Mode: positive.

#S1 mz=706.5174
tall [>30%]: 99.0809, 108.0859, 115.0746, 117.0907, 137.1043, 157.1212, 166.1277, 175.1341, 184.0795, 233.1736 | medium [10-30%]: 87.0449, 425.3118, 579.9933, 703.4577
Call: Fragments with one fitting formula: 87.0449 C4H7O2+. It comes off at 486 s.

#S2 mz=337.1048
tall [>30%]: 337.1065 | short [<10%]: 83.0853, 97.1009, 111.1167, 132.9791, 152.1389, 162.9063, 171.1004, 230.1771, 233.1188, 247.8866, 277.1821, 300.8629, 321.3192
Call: Best ion formula, uncertain: C18H18NaO5+. This scan alone may not settle the call. It comes off at 486 s.

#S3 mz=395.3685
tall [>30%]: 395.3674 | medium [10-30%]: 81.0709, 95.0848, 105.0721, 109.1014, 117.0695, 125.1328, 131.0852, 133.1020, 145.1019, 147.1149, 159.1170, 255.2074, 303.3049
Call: Best ion formula, uncertain: C29H47+. It comes off at 488 s.

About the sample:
Organism or sample type: Homo sapiens
Instrument: maXis
Extract: ethanol extraction
Clinical group: rotavirus vaccine responder
Recent antibiotic use: Never
Material: stool
Project: CMI - UVA Fecal Metabolomics 10.11.2018
Keywords: CMI, GNPS, Fecal, Metabolomics
